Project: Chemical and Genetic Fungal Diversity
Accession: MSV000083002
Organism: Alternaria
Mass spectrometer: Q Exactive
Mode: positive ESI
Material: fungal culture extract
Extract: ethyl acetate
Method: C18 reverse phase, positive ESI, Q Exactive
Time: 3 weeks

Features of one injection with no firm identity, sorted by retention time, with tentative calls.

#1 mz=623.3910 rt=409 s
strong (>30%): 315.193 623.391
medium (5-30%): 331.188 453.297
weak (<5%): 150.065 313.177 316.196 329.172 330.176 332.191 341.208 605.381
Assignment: Ion formula probably C36H56NaO7+. This ion alone may not settle the call. (p = 0.72).
Peak assignments: m/z 313.177 C18H26NaO3+; m/z 315.193 C18H28NaO3+; m/z 329.172 C18H26NaO4+; m/z 331.188 C18H28NaO4+; m/z 341.208 C20H30NaO3+; m/z 453.297 C27H42NaO4+ (loss of C9H14O3); m/z 605.381 C36H54NaO6+ (loss of H2O); m/z 623.391 C36H56NaO7+ (precursor)

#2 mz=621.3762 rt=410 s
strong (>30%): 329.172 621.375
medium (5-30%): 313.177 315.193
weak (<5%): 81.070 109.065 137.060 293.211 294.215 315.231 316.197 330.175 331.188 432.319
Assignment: Ion formula probably C36H54NaO7+. This ion alone may not settle the call. (p = 0.77).
Peak assignments: m/z 81.070 C6H9+; m/z 109.065 C7H9O+; m/z 137.060 C8H9O2+; m/z 293.211 C18H29O3+; m/z 313.177 C18H26NaO3+; m/z 315.193 C18H28NaO3+; m/z 315.231 C21H31O2+; m/z 329.172 C18H26NaO4+; m/z 331.188 C18H28NaO4+; m/z 621.375 C36H54NaO7+ (precursor)

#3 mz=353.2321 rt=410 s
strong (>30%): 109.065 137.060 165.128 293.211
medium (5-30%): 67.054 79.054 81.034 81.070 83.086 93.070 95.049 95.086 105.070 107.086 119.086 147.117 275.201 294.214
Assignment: Likely formula C20H32O5 ([M+H]+, ion C20H33O5+). (p = 0.84).
Peak assignments: m/z 67.054 C5H7+; m/z 79.054 C6H7+; m/z 81.034 C5H5O+; m/z 81.070 C6H9+; m/z 83.086 C6H11+; m/z 93.070 C7H9+; m/z 95.049 C6H7O+; m/z 95.086 C7H11+; m/z 105.070 C8H9+; m/z 107.086 C8H11+; m/z 109.065 C7H9O+; m/z 119.086 C9H11+; m/z 137.060 C8H9O2+; m/z 147.117 C11H15+; m/z 165.128 C11H17O+ (loss of C9H16O4); m/z 275.201 C18H27O2+ (loss of C2H6O3); m/z 293.211 C18H29O3+ (loss of C2H4O2)

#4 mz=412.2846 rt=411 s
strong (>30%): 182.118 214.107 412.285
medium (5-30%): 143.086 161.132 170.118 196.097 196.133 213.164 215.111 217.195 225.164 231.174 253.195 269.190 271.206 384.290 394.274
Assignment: The ion is C26H38NO3+. Likely class: Prenol lipids. (p = 0.99).
Peak assignments: m/z 143.086 C11H11+; m/z 161.132 C12H17+; m/z 170.118 C9H16NO2+; m/z 182.118 C10H16NO2+; m/z 196.097 C10H14NO3+; m/z 196.133 C11H18NO2+; m/z 213.164 C16H21+ (loss of C10H17NO3); m/z 217.195 C16H25+ (loss of C10H13NO3); m/z 225.164 C17H21+ (loss of C9H17NO3); m/z 231.174 C16H23O+ (loss of C10H15NO2); m/z 253.195 C19H25+ (loss of C7H13NO3); m/z 269.190 C19H25O+ (loss of C7H13NO2); m/z 271.206 C19H27O+ (loss of C7H11NO2); m/z 384.290 C25H38NO2+ (loss of CO); m/z 394.274 C26H36NO2+ (loss of H2O); m/z 412.285 C26H38NO3+ (precursor)

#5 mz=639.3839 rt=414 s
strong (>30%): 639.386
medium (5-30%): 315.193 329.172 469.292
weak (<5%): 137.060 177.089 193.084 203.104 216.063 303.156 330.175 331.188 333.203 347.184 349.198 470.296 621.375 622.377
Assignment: Ion formula probably C36H56NaO8+. This scan alone may not settle the call. (p = 0.69).
Peak assignments: m/z 137.060 C8H9O2+; m/z 177.089 C9H14NaO2+; m/z 193.084 C9H14NaO3+; m/z 203.104 C11H16NaO2+; m/z 303.156 C16H24NaO4+; m/z 315.193 C18H28NaO3+; m/z 329.172 C18H26NaO4+; m/z 331.188 C18H28NaO4+; m/z 333.203 C18H30NaO4+; m/z 347.184 C18H28NaO5+; m/z 349.198 C18H30NaO5+; m/z 469.292 C27H42NaO5+ (loss of C9H14O3); m/z 621.375 C36H54NaO7+ (loss of H2O); m/z 639.386 C36H56NaO8+ (precursor)

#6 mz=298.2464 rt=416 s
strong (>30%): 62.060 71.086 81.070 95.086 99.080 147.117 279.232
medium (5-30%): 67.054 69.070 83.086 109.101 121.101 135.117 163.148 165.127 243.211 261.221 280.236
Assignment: Ion formula probably C18H33O3+. What was isolated is the M+1 isotope of that ion. (p = 0.88)

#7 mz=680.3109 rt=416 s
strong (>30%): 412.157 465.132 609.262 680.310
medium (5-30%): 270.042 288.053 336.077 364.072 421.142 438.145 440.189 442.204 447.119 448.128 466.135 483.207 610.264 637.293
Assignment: Not annotated.

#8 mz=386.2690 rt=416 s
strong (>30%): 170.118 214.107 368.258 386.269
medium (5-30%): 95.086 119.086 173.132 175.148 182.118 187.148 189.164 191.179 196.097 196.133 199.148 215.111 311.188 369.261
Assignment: Likely formula C24H35NO3 ([M+H]+, ion C24H36NO3+). (p = 0.91).
Peak assignments: m/z 95.086 C7H11+; m/z 119.086 C9H11+; m/z 170.118 C9H16NO2+; m/z 173.132 C13H17+; m/z 175.148 C13H19+; m/z 182.118 C10H16NO2+; m/z 187.148 C14H19+ (loss of C10H17NO3); m/z 189.164 C14H21+ (loss of C10H15NO3); m/z 191.179 C14H23+ (loss of C10H13NO3); m/z 196.097 C10H14NO3+ (loss of C14H22); m/z 196.133 C11H18NO2+ (loss of C13H18O); m/z 199.148 C15H19+ (loss of C9H17NO3); m/z 368.258 C24H34NO2+ (loss of H2O); m/z 386.269 C24H36NO3+ (precursor)

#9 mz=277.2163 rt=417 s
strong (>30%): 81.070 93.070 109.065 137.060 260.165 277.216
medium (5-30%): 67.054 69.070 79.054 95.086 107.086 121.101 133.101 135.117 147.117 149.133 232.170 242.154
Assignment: The ion is C18H29O2+. Likely class: Fatty Acyls. (p = 1.00).
Peak assignments: m/z 67.054 C5H7+; m/z 69.070 C5H9+; m/z 79.054 C6H7+ (loss of C12H22O2); m/z 81.070 C6H9+ (loss of C12H20O2); m/z 93.070 C7H9+ (loss of C11H20O2); m/z 95.086 C7H11+ (loss of C11H18O2); m/z 107.086 C8H11+ (loss of C10H18O2); m/z 109.065 C7H9O+ (loss of C11H20O); m/z 135.117 C10H15+ (loss of C8H14O2); m/z 137.060 C8H9O2+ (loss of C10H20); m/z 147.117 C11H15+ (loss of C7H14O2); m/z 149.133 C11H17+ (loss of C7H12O2); m/z 277.216 C18H29O2+ (precursor)

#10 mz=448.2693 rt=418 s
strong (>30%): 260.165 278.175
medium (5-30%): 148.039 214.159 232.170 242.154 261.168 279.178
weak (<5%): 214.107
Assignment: Ion formula probably C25H38NO6+. This scan alone may not settle the call. (p = 0.73).
Peak assignments: m/z 148.039 C8H6NO2+; m/z 214.107 C10H16NO4+; m/z 214.159 C15H20N+; m/z 232.170 C15H22NO+; m/z 242.154 C16H20NO+; m/z 260.165 C16H22NO2+ (loss of C9H16O4); m/z 278.175 C16H24NO3+ (loss of C9H14O3)

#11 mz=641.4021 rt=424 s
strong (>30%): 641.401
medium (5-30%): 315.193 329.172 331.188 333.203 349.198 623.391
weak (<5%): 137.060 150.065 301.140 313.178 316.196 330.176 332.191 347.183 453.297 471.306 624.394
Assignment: Likely formula C36H58O8 ([M+Na]+, ion C36H58NaO8+). (p = 0.76).
Peak assignments: m/z 137.060 C8H9O2+; m/z 301.140 C16H22NaO4+; m/z 313.178 C18H26NaO3+; m/z 315.193 C18H28NaO3+; m/z 329.172 C18H26NaO4+; m/z 331.188 C18H28NaO4+; m/z 333.203 C18H30NaO4+; m/z 347.183 C18H28NaO5+; m/z 349.198 C18H30NaO5+; m/z 453.297 C27H42NaO4+ (loss of C9H16O4); m/z 623.391 C36H56NaO7+ (loss of H2O); m/z 641.401 C36H58NaO8+ (precursor)

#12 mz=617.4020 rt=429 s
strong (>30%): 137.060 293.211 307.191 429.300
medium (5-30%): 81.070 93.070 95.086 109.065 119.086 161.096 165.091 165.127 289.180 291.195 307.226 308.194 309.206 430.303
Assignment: Ranked ion formulas (unconfirmed): C34H58NaO8+ (score 0.27, explains 92%). By mass alone: 165.127 C11H17O+, 119.086 C9H11+, 109.065 C7H9O+, 95.086 C7H11+, 93.070 C7H9+, 81.070 C6H9+.

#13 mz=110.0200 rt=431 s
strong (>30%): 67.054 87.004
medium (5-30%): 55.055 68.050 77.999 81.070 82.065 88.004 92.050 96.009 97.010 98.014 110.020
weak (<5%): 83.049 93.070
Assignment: Reads as magnesium adduct ion (MgC2H4N3O+). This scan alone may not settle the call. (p = 0.89)

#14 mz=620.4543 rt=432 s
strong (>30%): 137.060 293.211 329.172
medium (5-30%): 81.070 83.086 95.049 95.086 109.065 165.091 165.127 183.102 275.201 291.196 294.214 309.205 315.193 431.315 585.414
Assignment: Likely formula C36H58O7 ([M+NH4]+, ion C36H62NO7+). (p = 0.76).
Peak assignments: m/z 81.070 C6H9+; m/z 83.086 C6H11+; m/z 95.049 C6H7O+; m/z 95.086 C7H11+; m/z 109.065 C7H9O+; m/z 137.060 C8H9O2+; m/z 165.091 C10H13O2+; m/z 165.127 C11H17O+; m/z 183.102 C10H15O3+; m/z 275.201 C18H27O2+; m/z 291.196 C18H27O3+; m/z 293.211 C18H29O3+; m/z 309.205 C18H29O4+; m/z 431.315 C27H43O4+ (loss of C9H19NO3); m/z 585.414 C36H57O6+ (loss of H2O + NH3)

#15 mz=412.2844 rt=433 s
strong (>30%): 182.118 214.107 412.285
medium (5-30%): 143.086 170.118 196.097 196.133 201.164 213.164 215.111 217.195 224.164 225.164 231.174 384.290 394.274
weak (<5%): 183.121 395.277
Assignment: The ion is C26H38NO3+. Likely class: Prenol lipids. (p = 0.99).
Peak assignments: m/z 143.086 C11H11+; m/z 170.118 C9H16NO2+; m/z 182.118 C10H16NO2+; m/z 196.097 C10H14NO3+; m/z 196.133 C11H18NO2+; m/z 201.164 C15H21+; m/z 213.164 C16H21+ (loss of C10H17NO3); m/z 217.195 C16H25+ (loss of C10H13NO3); m/z 224.164 C13H22NO2+ (loss of C13H16O); m/z 225.164 C17H21+ (loss of C9H17NO3); m/z 231.174 C16H23O+ (loss of C10H15NO2); m/z 384.290 C25H38NO2+ (loss of CO); m/z 394.274 C26H36NO2+ (loss of H2O); m/z 412.285 C26H38NO3+ (precursor)

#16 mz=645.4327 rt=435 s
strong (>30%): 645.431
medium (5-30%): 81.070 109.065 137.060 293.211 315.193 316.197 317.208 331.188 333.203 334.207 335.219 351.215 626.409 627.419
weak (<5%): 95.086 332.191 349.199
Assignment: Likely formula C36H62O8 ([M+Na]+, ion C36H62NaO8+). (p = 0.77).
Peak assignments: m/z 81.070 C6H9+; m/z 95.086 C7H11+; m/z 109.065 C7H9O+; m/z 137.060 C8H9O2+; m/z 293.211 C18H29O3+; m/z 315.193 C18H28NaO3+; m/z 317.208 C18H30NaO3+; m/z 331.188 C18H28NaO4+; m/z 333.203 C18H30NaO4+; m/z 335.219 C18H32NaO4+; m/z 349.199 C18H30NaO5+; m/z 351.215 C18H32NaO5+; m/z 645.431 C36H62NaO8+ (precursor)

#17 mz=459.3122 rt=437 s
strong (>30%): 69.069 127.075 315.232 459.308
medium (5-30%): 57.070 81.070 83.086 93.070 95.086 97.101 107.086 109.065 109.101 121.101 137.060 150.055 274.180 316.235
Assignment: Likely formula C28H42O5 ([M+H]+, ion C28H43O5+). (p = 0.85).
Possible structures for C28H42O5 [M+H]+ (probability): Chaxine B, CC(C)C(C)C=CC(C)C1CCC2C(=CC(=O)OC3(C)CCC(O)CC3=O)C(=O)CCC21C (0.19); CC(C)C(C)C=CC(C)C1CCC2C(=CC(=O)OC3CCC(C)(O)C(=O)C3)C(=O)CCC21C (0.12); something else (0.69)
Peak assignments: m/z 57.070 C4H9+; m/z 69.069 C5H9+; m/z 81.070 C6H9+; m/z 83.086 C6H11+; m/z 93.070 C7H9+; m/z 95.086 C7H11+; m/z 97.101 C7H13+; m/z 107.086 C8H11+; m/z 109.065 C7H9O+; m/z 109.101 C8H13+; m/z 127.075 C7H11O2+; m/z 137.060 C8H9O2+; m/z 315.232 C21H31O2+ (loss of C7H12O3); m/z 459.308 C28H43O5+ (precursor)

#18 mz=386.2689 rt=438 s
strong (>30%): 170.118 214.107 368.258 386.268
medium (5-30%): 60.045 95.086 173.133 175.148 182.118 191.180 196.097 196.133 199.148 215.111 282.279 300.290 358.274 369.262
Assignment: Likely formula C24H35NO3 ([M+H]+, ion C24H36NO3+). (p = 0.91).
Peak assignments: m/z 60.045 C2H6NO+; m/z 95.086 C7H11+; m/z 170.118 C9H16NO2+; m/z 173.133 C13H17+; m/z 175.148 C13H19+; m/z 182.118 C10H16NO2+; m/z 191.180 C14H23+ (loss of C10H13NO3); m/z 196.097 C10H14NO3+ (loss of C14H22); m/z 196.133 C11H18NO2+ (loss of C13H18O); m/z 199.148 C15H19+ (loss of C9H17NO3); m/z 358.274 C23H36NO2+ (loss of CO); m/z 368.258 C24H34NO2+ (loss of H2O); m/z 386.268 C24H36NO3+ (precursor)

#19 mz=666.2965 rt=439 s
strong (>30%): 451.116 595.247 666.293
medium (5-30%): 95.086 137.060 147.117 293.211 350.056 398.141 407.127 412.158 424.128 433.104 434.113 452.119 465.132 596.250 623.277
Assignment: Ranked ion formulas (unconfirmed): C29H48NO16+ (score 0.89, explains 87%). Under C29H48NO16+: assigned ions: 434.113 C13H24NO15+, 424.128 C12H26NO15+, 350.056 C8H16NO14+, 293.211 C18H29O3+, 147.117 C11H15+, 137.060 C8H9O2+, 95.086 C7H11+.

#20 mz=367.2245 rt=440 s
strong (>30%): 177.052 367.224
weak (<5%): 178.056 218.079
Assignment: Ion formula probably C22H32NaO3+. Likely class: Prenol lipids. (p = 0.81).
Possible structures for C22H32O3 [M+Na]+ (probability): Tricycloalternarene 4a, COC1CCC(=O)C2=C1OC1(C)CC=C(C(C)CCC=C(C)C)C1C2 (0.19); Tricycloalternarene 4b, COC1CCC2=C(CC3C(C(C)CCC=C(C)C)=CCC3(C)O2)C1=O (0.16); something else (0.65)
Peak assignments: m/z 177.052 C8H10NaO3+ (loss of C14H22); m/z 367.224 C22H32NaO3+ (precursor)

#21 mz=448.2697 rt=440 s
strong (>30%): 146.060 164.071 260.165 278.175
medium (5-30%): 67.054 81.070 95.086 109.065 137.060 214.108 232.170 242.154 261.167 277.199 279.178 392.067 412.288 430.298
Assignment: Ranked ion formulas (unconfirmed): C25H38NO6+ (score 0.53, explains 77%). Under C25H38NO6+: fragment formulas: 278.175 C16H24NO3+, 260.165 C16H22NO2+, 242.154 C16H20NO+, 232.170 C15H22NO+, 214.108 C10H16NO4+, 164.071 C9H10NO2+, 146.060 C9H8NO+, 137.060 C8H9O2+, 109.065 C7H9O+, 95.086 C7H11+, 81.070 C6H9+, 67.054 C5H7+.

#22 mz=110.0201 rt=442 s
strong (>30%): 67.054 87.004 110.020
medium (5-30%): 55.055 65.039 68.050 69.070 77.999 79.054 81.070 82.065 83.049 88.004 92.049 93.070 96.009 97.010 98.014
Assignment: Reads as magnesium adduct ion (MgC2H4N3O+). This scan alone may not settle the call. (p = 0.89)

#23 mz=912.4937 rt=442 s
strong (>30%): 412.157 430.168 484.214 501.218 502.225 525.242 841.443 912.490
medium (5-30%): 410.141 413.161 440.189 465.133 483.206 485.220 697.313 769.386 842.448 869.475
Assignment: No annotation.

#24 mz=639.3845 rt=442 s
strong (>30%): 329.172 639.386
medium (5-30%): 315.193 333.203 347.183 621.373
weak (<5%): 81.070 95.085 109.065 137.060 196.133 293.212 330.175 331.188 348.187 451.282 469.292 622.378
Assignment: Ion formula probably C36H56NaO8+. This ion alone may not settle the call. (p = 0.72).
Peak assignments: m/z 81.070 C6H9+; m/z 95.085 C7H11+; m/z 109.065 C7H9O+; m/z 137.060 C8H9O2+; m/z 293.212 C18H29O3+; m/z 315.193 C18H28NaO3+; m/z 329.172 C18H26NaO4+; m/z 331.188 C18H28NaO4+; m/z 333.203 C18H30NaO4+; m/z 347.183 C18H28NaO5+; m/z 451.282 C27H40NaO4+ (loss of C9H16O4); m/z 469.292 C27H42NaO5+ (loss of C9H14O3); m/z 639.386 C36H56NaO8+ (precursor)

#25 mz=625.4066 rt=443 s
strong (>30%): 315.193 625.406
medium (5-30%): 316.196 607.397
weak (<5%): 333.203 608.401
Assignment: Ion formula probably C36H58NaO7+. (p = 0.69).
Peak assignments: m/z 315.193 C18H28NaO3+; m/z 333.203 C18H30NaO4+; m/z 607.397 C36H56NaO6+ (loss of H2O); m/z 625.406 C36H58NaO7+ (precursor)
